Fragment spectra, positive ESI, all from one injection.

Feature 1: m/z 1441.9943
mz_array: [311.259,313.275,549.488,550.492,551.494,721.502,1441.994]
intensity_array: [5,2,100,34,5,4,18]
Ion formula probably C76H147O20P2+. This ion alone may not settle the call. Much of the strong signal is not assigned to this ion. Eluted at 18.6 min.

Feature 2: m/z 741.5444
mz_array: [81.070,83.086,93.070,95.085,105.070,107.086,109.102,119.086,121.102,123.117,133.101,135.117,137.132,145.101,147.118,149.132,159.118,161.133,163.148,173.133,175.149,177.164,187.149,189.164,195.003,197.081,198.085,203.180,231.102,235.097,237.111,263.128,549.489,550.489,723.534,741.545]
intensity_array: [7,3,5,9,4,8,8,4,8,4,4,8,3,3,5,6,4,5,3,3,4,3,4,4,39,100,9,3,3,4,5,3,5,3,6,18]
Small ions: 161.133 C12H17+, 149.132 C11H17+, 135.117 C10H15+, 121.102 C9H13+, 109.102 C8H13+, 107.086 C8H11+, 95.085 C7H11+, 93.070 C7H9+, 81.070 C6H9+. Eluted at 20.5 min.

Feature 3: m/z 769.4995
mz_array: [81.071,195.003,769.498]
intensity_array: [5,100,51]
Ion formula probably C40H75NaO10P+. Eluted at 20.3 min.
Annotated peaks: 769.498 C40H75NaO10P+ precursor; 195.003 C3H9NaO6P+; 81.071 C6H9+

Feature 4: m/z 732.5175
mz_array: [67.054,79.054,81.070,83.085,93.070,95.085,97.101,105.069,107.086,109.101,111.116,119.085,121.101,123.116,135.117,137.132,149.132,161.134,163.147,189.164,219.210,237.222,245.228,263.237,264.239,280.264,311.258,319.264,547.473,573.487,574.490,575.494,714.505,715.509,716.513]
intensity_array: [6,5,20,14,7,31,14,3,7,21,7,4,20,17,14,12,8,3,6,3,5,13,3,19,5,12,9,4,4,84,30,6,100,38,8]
Precursor loses H2O to 714.505. Small ions: 149.132 C11H17+, 137.132 C10H17+, 135.117 C10H15+, 123.116 C9H15+, 121.101 C9H13+, 111.116 C8H15+, 109.101 C8H13+, 107.086 C8H11+, 97.101 C7H13+, 95.085 C7H11+, 93.070 C7H9+, 83.085 C6H11+, 81.070 C6H9+, 67.054 C5H7+. Eluted at 17.9 min.

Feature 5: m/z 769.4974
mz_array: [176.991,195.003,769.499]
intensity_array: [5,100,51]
Ion formula probably C40H75NaO10P+. Eluted at 20.3 min.
Annotated peaks: 769.499 C40H75NaO10P+ precursor; 195.003 C3H9NaO6P+

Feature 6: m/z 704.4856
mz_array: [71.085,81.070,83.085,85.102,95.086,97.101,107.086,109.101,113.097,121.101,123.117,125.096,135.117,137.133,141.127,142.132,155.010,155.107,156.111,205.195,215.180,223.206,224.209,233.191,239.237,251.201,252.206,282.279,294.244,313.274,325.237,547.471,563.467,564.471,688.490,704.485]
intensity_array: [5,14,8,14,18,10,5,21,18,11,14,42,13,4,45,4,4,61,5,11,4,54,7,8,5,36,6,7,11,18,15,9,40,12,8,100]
Probably PE 32:2;O, C37H70NO9P, as [M+H]+. (p = 0.80). Eluted at 18.7 min.
Annotated peaks: 704.485 C37H71NO9P+ precursor; 563.467 C35H63O5+; 547.471 C35H63O4+; 325.237 C19H33O4+; 313.274 C19H37O3+; 282.279 C18H36NO+; 251.201 C16H27O2+; 239.237 C16H31O+; 233.191 C16H25O+; 223.206 C15H27O+; 215.180 C16H23+; 205.195 C15H25+; 155.107 C9H15O2+; 155.010 C3H8O5P+; 141.127 C9H17O+; 137.133 C10H17+; 135.117 C10H15+; 125.096 C8H13O+; 123.117 C9H15+; 121.101 C9H13+; 113.097 C7H13O+; 109.101 C8H13+; 107.086 C8H11+; 97.101 C7H13+; 95.086 C7H11+; 85.102 C6H13+; 83.085 C6H11+; 81.070 C6H9+; 71.085 C5H11+

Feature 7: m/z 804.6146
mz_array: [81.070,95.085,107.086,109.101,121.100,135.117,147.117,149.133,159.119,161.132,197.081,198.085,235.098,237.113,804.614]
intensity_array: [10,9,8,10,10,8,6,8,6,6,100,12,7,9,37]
Small ions: 161.132 C12H17+, 147.117 C11H15+, 135.117 C10H15+, 109.101 C8H13+, 107.086 C8H11+, 95.085 C7H11+, 81.070 C6H9+. Eluted at 20.8 min.

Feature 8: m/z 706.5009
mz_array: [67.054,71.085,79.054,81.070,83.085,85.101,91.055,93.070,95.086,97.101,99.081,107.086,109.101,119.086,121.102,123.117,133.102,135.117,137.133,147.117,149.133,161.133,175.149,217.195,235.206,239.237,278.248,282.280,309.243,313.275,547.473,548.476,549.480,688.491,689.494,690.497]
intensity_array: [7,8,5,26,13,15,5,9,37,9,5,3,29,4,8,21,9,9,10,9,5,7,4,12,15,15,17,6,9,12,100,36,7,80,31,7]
Precursor loses H2O to 688.491. Candidate ion formulas, none certain: C39H68N3O8+ (score 0.76, explains 94%); C35H74NNaO9P+ (score 0.21, explains 100%). Top candidate: [M+H]+ of C39H67N3O8. Assuming C39H68N3O8+: fragment formulas: 688.491 C39H66N3O7+, 547.473 C35H63O4+, 313.275 C19H37O3+, 309.243 C19H33O3+, 282.280 C18H36NO+, 278.248 C18H32NO+, 239.237 C16H31O+, 235.206 C16H27O+, 217.195 C16H25+, 161.133 C12H17+, 149.133 C11H17+, 147.117 C11H15+, 137.133 C10H17+, 135.117 C10H15+, 133.102 C10H13+, 123.117 C9H15+, 121.102 C9H13+, 119.086 C9H11+, 109.101 C8H13+, 99.081 C6H11O+, 97.101 C7H13+, 95.086 C7H11+, 93.070 C7H9+, 91.055 C7H7+, 85.101 C6H13+, 83.085 C6H11+, 81.070 C6H9+, 79.054 C6H7+, 71.085 C5H11+, 67.054 C5H7+. Eluted at 18.2 min.

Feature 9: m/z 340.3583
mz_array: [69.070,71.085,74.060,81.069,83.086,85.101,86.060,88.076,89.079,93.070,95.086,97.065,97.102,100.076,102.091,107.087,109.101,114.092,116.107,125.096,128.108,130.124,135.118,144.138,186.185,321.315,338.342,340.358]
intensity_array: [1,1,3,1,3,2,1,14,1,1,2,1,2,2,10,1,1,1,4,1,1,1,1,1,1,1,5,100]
Likely Docosanamide, CCCCCCCCCCCCCCCCCCCCCC(N)=O or a close isomer (C22H45NO, [M+H]+). Class: Fatty Acyls. (p = 0.70). Eluted at 20.2 min.
Ranked candidates for C22H45NO [M+H]+: Docosanamide, CCCCCCCCCCCCCCCCCCCCCC(N)=O: 70%; not listed: 30%
Annotated peaks: 340.358 C22H46NO+ precursor; 186.185 C11H24NO+; 144.138 C8H18NO+; 135.118 C10H15+; 128.108 C7H14NO+; 125.096 C8H13O+; 116.107 C6H14NO+; 114.092 C6H12NO+; 109.101 C8H13+; 102.091 C5H12NO+; 100.076 C5H10NO+; 97.102 C7H13+; 97.065 C6H9O+; 95.086 C7H11+; 93.070 C7H9+; 88.076 C4H10NO+; 86.060 C4H8NO+; 85.101 C6H13+; 83.086 C6H11+; 81.069 C6H9+; 74.060 C3H8NO+; 71.085 C5H11+; 69.070 C5H9+

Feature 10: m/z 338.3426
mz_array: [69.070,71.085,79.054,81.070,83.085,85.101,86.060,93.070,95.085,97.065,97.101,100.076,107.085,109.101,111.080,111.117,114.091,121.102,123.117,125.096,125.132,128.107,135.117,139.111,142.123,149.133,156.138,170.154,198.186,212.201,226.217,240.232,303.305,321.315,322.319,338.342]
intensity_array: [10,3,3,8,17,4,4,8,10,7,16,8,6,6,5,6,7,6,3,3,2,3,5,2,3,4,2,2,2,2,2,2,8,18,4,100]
Ion C22H44NO+, likely [M+H]+ of C22H43NO; structure open. Class: Fatty Acyls. (p = 0.96). Eluted at 18.9 min.
Annotated peaks: 338.342 C22H44NO+ precursor; 321.315 C22H41O+ loss of NH3; 303.305 C22H39+ loss of H2O + NH3; 240.232 C15H30NO+ loss of C7H14; 226.217 C14H28NO+; 212.201 C13H26NO+; 170.154 C10H20NO+; 156.138 C9H18NO+; 149.133 C11H17+; 142.123 C8H16NO+; 139.111 C9H15O+; 135.117 C10H15+; 128.107 C7H14NO+; 125.132 C9H17+; 125.096 C8H13O+; 123.117 C9H15+; 121.102 C9H13+; 114.091 C6H12NO+; 111.117 C8H15+; 111.080 C7H11O+; 109.101 C8H13+; 107.085 C8H11+; 100.076 C5H10NO+; 97.101 C7H13+; 97.065 C6H9O+; 95.085 C7H11+; 93.070 C7H9+; 86.060 C4H8NO+; 85.101 C6H13+; 83.085 C6H11+; 81.070 C6H9+; 79.054 C6H7+; 71.085 C5H11+; 69.070 C5H9+

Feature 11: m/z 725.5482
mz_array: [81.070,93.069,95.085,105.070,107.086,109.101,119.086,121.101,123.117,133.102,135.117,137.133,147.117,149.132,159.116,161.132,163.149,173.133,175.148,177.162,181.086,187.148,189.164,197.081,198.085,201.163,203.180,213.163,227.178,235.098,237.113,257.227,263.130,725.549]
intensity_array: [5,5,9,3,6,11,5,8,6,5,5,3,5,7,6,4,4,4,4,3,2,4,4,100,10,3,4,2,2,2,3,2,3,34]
Small ions: 149.132 C11H17+, 147.117 C11H15+, 135.117 C10H15+, 123.117 C9H15+, 121.101 C9H13+, 119.086 C9H11+, 109.101 C8H13+, 107.086 C8H11+, 95.085 C7H11+, 93.069 C7H9+. Candidate ion formulas, none certain: C44H73N2O6+ (score 0.16, explains 92%). Eluted at 23.0 min.

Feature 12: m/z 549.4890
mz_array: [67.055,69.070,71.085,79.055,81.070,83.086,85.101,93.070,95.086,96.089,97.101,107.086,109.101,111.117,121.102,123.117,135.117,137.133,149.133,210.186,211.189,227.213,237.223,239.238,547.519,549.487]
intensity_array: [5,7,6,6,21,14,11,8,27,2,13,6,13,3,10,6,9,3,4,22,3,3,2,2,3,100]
Ion formula probably C35H65O4+. (p = 0.75). Eluted at 19.6 min.
Annotated peaks: 549.487 C35H65O4+ precursor; 149.133 C11H17+; 137.133 C10H17+; 135.117 C10H15+; 123.117 C9H15+; 121.102 C9H13+; 111.117 C8H15+; 109.101 C8H13+; 107.086 C8H11+; 97.101 C7H13+; 95.086 C7H11+; 93.070 C7H9+; 85.101 C6H13+; 83.086 C6H11+; 81.070 C6H9+; 79.055 C6H7+; 71.085 C5H11+; 69.070 C5H9+; 67.055 C5H7+

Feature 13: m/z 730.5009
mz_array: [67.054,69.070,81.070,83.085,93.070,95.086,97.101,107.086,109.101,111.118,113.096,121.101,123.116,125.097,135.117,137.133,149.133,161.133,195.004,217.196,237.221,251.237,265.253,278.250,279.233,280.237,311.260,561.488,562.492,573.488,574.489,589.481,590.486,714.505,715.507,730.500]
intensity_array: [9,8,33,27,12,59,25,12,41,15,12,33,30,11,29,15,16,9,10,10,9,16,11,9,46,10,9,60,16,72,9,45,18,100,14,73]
Precursor loses C2H8NO4P to 589.481. Small ions: 161.133 C12H17+, 149.133 C11H17+, 137.133 C10H17+, 135.117 C10H15+, 125.097 C8H13O+, 123.116 C9H15+, 121.101 C9H13+, 113.096 C7H13O+, 109.101 C8H13+, 107.086 C8H11+, 97.101 C7H13+, 95.086 C7H11+, 93.070 C7H9+, 83.085 C6H11+, 81.070 C6H9+, 69.070 C5H9+, 67.054 C5H7+. Candidate ion formulas, none certain: C41H68N3O8+ (score 0.11, explains 93%). Eluted at 18.5 min.

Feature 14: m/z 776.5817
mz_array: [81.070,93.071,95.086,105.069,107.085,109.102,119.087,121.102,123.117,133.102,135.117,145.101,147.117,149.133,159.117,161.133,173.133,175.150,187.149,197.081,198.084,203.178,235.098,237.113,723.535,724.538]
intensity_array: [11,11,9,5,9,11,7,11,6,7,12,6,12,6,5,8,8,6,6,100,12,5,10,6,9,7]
Small ions: 173.133 C13H17+, 161.133 C12H17+, 159.117 C12H15+, 149.133 C11H17+, 147.117 C11H15+, 145.101 C11H13+, 135.117 C10H15+, 133.102 C10H13+, 123.117 C9H15+, 121.102 C9H13+, 109.102 C8H13+, 107.085 C8H11+, 105.069 C8H9+, 95.086 C7H11+, 81.070 C6H9+. Eluted at 20.5 min.

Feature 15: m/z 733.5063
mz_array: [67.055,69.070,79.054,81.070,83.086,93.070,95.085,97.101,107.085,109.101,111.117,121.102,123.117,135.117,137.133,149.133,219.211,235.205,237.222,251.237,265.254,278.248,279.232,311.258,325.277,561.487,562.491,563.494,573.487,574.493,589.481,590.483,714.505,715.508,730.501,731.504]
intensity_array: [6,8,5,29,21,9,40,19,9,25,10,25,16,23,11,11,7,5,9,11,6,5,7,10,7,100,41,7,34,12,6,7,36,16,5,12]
Ion formula probably C39H74O10P+. Eluted at 18.5 min.
Annotated peaks: 589.481 C37H65O5+; 573.487 C37H65O4+; 561.487 C36H65O4+; 311.258 C19H35O3+; 279.232 C18H31O2+; 251.237 C17H31O+; 237.222 C16H29O+; 235.205 C16H27O+; 219.211 C16H27+; 149.133 C11H17+; 137.133 C10H17+; 135.117 C10H15+; 123.117 C9H15+; 121.102 C9H13+; 111.117 C8H15+; 109.101 C8H13+; 107.085 C8H11+; 97.101 C7H13+; 95.085 C7H11+; 93.070 C7H9+; 83.086 C6H11+; 81.070 C6H9+; 79.054 C6H7+; 69.070 C5H9+; 67.055 C5H7+

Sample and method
Source: Pseudoalteromonas
Instrument: impact II
Extract: dried (lyophilized) material
Material: bacterial culture from coral isolate
